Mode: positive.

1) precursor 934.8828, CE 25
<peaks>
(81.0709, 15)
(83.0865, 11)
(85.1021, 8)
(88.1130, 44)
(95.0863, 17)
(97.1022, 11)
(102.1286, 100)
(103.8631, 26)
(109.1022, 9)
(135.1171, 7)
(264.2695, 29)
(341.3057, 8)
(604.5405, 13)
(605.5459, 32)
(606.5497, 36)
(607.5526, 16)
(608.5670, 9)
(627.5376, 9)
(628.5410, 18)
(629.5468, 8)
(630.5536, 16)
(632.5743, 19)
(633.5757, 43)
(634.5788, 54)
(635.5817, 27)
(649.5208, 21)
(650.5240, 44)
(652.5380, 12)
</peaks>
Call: Ion formula C59H116NO6+; adduct and structure open. A better scan would help confirm this. Eluted at 17.3 min.

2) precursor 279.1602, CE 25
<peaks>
(81.0709, 5) = C6H9+
(95.0864, 5) = C7H11+
(109.1021, 3)
(149.0241, 100) = C8H5O3+
</peaks>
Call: C16H23O4+; most likely C16H22O4 as [M+H]+. No structure assigned. Class: Benzene and substituted derivatives. Confidence 0.97. Eluted at 17.4 min.
Structure candidates for C16H22O4 [M+H]+, most likely first: Dibutyl phthalate, CCCCOC(=O)c1ccccc1C(=O)OCCCC (0.30); Diisobutyl phthalate, CC(C)COC(=O)c1ccccc1C(=O)OCC(C)C (0.07); MEHP, CCCCC(CC)COC(=O)c1ccccc1C(=O)O (0.05); not listed (0.58)

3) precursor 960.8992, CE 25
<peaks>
(81.0708, 8) = C6H9+
(83.0866, 5) = C6H11+
(85.1021, 4)
(95.0864, 7) = C7H11+
(97.1018, 3)
(100.1130, 6)
(102.1286, 100)
(126.0558, 7)
(135.1177, 3)
(577.5171, 3)
(578.5206, 4)
(579.5381, 4)
(603.5295, 7)
(604.5316, 7)
(605.5394, 7)
(606.5519, 4) = C38H72NO4+
(630.5530, 3)
(631.5587, 7)
(632.5656, 9) = C40H74NO4+
(633.5724, 6)
(634.5768, 5)
(658.5832, 4)
(659.5898, 11) = C42H77NO4+•
(660.5977, 15) = C42H78NO4+
(661.5984, 15)
(662.6049, 8)
</peaks>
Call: Best ion formula, uncertain: C61H118NO6+. Confidence 0.51. Eluted at 17.4 min.

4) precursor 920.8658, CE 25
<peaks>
(81.0709, 6) = C6H9+
(88.1130, 100)
(95.0864, 7) = C7H11+
(121.1022, 4)
(575.5057, 19)
(619.5555, 4)
(620.5624, 4)
(623.4971, 3)
</peaks>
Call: Best ion formula, uncertain: C58H114NO6+. Confidence 0.80. Eluted at 17.3 min.

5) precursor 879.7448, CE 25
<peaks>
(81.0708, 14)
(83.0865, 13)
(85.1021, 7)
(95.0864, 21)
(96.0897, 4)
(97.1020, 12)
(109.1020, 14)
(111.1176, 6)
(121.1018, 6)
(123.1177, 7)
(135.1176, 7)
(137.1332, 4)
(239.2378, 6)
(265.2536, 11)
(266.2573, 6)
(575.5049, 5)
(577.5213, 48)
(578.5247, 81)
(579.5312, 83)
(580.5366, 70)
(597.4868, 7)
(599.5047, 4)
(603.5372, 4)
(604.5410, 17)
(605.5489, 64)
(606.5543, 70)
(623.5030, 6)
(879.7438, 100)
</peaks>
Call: Best ion formula, uncertain: C55H100NaO6+. This spectrum alone may not be enough to confirm it. The spectrum may be mixed. Eluted at 17.3 min.

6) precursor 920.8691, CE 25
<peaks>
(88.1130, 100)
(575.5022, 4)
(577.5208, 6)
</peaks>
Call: Best ion formula, uncertain: C58H114NO6+. A better scan would help confirm this. Confidence 0.78. Eluted at 17.2 min.

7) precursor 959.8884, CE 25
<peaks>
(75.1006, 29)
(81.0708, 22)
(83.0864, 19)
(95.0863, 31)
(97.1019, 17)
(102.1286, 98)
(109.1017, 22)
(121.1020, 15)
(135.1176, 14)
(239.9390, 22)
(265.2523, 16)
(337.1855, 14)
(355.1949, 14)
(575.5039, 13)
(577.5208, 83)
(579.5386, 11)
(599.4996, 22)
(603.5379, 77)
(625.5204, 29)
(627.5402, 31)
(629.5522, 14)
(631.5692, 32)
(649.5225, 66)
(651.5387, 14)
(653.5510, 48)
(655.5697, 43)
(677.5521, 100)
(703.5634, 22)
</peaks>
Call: Ion formula C61H116NO6+; adduct and structure open. The selected precursor is its M+1 isotope peak. Eluted at 17.1 min.

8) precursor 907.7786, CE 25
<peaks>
(81.0709, 2) = C6H9+
(83.0864, 1) = C6H11+
(95.0865, 2) = C7H11+
(97.1021, 1) = C7H13+
(100.8608, 3)
(100.8692, 1)
(109.1019, 1) = C8H13+
(121.1019, 1)
(123.1175, 1) = C9H15+
(135.1178, 1) = C10H15+
(226.9324, 1)
(265.2539, 1) = C18H33O+
(577.5200, 1) = C35H70NaO4+
(579.5338, 1)
(597.4871, 1)
(599.5042, 1) = C37H68NaO4+
(601.5237, 1)
(603.5372, 7) = C37H72NaO4+
(605.5527, 4) = C37H74NaO4+
(606.5538, 3)
(607.5639, 2)
(608.5708, 2)
(623.5041, 2) = C39H68NaO4+
(625.5194, 9) = C39H70NaO4+
(627.5370, 1) = C39H72NaO4+
(629.5526, 1) = C39H74NaO4+
(651.5347, 3)
(907.7748, 100) = C57H104NaO6+ precursor
</peaks>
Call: Best ion formula, uncertain: C57H104NaO6+. Eluted at 17.2 min.

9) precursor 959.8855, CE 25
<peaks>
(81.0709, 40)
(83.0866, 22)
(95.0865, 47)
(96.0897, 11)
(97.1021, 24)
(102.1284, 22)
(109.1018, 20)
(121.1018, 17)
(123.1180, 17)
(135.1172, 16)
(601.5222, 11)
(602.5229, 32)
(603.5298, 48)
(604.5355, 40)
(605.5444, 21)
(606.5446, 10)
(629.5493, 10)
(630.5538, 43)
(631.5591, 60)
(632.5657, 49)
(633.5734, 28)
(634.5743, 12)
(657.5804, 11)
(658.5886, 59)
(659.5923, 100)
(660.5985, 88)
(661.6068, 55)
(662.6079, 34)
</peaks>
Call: Ion formula C61H116NO6+; adduct and structure open. Class: Glycerolipids. The selected precursor is its M+1 isotope peak. Confidence 0.97. Eluted at 17.3 min.

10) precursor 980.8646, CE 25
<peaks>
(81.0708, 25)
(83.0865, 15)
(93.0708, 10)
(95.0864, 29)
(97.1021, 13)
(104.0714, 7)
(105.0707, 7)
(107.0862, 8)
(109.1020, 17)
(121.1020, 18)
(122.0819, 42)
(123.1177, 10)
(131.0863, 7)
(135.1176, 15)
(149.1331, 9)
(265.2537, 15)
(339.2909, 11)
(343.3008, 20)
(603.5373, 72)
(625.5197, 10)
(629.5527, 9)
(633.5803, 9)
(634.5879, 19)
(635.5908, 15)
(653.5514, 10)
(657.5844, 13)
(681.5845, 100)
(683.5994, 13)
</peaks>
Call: Ion formula C63H114NO6+; adduct and structure open. Eluted at 17.1 min.

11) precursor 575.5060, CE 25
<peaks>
(79.0552, 3) = C6H7+
(81.0708, 19) = C6H9+
(83.0865, 10) = C6H11+
(85.1021, 6) = C6H13+
(93.0709, 4) = C7H9+
(95.0864, 23) = C7H11+
(97.1021, 6) = C7H13+
(107.0864, 3) = C8H11+
(109.1020, 13) = C8H13+
(111.1176, 3) = C8H15+
(119.0865, 2) = C9H11+
(121.1019, 6)
(123.1176, 9) = C9H15+
(133.1019, 2) = C10H13+
(135.1176, 5) = C10H15+
(137.1330, 4) = C10H17+
(147.1176, 2) = C11H15+
(149.1331, 3) = C11H17+
(151.1486, 2) = C11H19+
(161.1335, 2) = C12H17+
(163.1487, 2) = C12H19+
(175.1487, 2) = C13H19+
(239.2381, 6) = C16H31O+
(245.2276, 2) = C18H29+
(263.2381, 8)
(265.2535, 1)
(313.2754, 2) = C19H37O3+
(575.5054, 100) = C37H67O4+ precursor
</peaks>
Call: C37H67O4+; most likely C37H68O5 as [M+H-H2O]+. No structure assigned. Class: Glycerolipids. Confidence 0.91. Eluted at 17.1 min.

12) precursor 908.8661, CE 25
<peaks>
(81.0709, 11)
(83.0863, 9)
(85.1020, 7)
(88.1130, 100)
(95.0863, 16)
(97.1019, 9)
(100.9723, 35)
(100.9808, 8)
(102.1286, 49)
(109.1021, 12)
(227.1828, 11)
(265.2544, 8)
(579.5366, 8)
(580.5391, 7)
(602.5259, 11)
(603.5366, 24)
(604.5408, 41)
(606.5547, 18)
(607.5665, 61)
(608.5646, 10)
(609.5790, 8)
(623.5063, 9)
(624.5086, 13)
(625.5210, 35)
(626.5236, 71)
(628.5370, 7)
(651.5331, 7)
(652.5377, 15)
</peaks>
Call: Ion formula C57H114NO6+; adduct and structure open. A better scan would help confirm this. The spectrum may be mixed. Eluted at 17.3 min.

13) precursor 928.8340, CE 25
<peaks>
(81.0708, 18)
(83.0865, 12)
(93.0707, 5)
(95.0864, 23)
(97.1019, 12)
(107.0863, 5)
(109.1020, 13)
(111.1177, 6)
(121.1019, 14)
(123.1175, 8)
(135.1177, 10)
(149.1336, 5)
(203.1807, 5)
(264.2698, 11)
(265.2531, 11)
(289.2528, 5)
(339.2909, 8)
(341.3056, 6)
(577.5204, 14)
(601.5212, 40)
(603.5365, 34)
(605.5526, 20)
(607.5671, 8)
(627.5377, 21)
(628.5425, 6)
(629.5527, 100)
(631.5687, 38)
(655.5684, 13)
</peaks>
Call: Ion formula C59H110NO6+; adduct and structure open. Eluted at 17.4 min.

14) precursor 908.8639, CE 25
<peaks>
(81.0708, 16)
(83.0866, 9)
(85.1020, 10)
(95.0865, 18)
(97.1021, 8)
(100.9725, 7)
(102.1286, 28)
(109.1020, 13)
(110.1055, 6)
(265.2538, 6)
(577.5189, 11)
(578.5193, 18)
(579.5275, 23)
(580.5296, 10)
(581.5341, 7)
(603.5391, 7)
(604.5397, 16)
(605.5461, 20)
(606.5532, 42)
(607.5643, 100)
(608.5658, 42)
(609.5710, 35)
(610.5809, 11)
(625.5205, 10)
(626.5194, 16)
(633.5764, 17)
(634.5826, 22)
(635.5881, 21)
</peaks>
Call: Ion formula C57H114NO6+; adduct and structure open. A better scan would help confirm this. Eluted at 17.4 min.

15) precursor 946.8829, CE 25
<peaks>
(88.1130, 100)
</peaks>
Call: Best ion formula, uncertain: C60H116NO6+. Class: Glycerolipids. Confidence 0.84. Eluted at 17.3 min.

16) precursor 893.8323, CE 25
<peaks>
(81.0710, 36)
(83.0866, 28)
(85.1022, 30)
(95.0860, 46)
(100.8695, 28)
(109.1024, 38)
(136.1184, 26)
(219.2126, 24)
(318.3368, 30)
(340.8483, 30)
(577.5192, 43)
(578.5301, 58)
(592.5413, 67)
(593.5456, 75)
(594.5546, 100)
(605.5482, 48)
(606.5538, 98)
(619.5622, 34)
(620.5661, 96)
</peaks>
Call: Ion formula C55H109N2O6+; adduct and structure open. This ion alone may not settle the call. Eluted at 17.4 min.

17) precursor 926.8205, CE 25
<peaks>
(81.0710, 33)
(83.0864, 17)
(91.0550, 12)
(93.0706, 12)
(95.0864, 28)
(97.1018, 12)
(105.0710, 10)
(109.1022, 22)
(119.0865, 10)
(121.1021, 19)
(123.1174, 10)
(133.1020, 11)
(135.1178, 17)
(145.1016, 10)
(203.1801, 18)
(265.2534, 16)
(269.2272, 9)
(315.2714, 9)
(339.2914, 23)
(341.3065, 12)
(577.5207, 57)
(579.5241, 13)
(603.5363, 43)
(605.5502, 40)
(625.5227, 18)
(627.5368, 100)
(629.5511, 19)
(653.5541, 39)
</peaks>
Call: Ion formula C59H108NO6+; adduct and structure open. The spectrum may be mixed. Eluted at 17.3 min.

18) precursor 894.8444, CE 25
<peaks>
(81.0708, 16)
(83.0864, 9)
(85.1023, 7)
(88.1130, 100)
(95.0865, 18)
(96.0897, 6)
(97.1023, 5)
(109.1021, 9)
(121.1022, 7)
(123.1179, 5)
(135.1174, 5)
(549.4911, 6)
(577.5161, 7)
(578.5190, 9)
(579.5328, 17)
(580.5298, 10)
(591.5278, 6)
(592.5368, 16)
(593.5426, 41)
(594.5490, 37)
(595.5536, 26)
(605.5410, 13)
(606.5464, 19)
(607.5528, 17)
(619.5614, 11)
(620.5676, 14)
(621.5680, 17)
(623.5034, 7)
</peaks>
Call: Ion formula C56H110NO6+; adduct and structure open. Class: Glycerolipids. The selected precursor is its M+2 isotope peak. Confidence 0.98. Eluted at 17.3 min.

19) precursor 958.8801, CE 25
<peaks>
(81.0708, 5) = C6H9+
(85.1021, 6) = C6H13+
(95.0864, 5) = C7H11+
(97.1022, 3)
(102.1286, 100)
(241.1601, 3)
(264.2700, 6) = C18H34N+
(630.5510, 3)
(631.5623, 3)
(634.5825, 3)
(635.5901, 6)
(636.5966, 8) = C40H78NO4+
(637.5936, 4)
(658.5851, 3)
(659.5914, 4)
</peaks>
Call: Ion formula C61H116NO6+; adduct and structure open. Class: Glycerolipids. A better scan would help confirm this. Confidence 0.94. Eluted at 17.3 min.

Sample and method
Sample origin: Mus musculus
Acquired on: Thermo Q Exactive Plus Orbitrap
Method: positive mode, reversed phase C18
Time: 16 weeks
Material: liver
Genotype: LBP overexpression knock-in (LBP KI/KI)
Treatment: high-fat diet
This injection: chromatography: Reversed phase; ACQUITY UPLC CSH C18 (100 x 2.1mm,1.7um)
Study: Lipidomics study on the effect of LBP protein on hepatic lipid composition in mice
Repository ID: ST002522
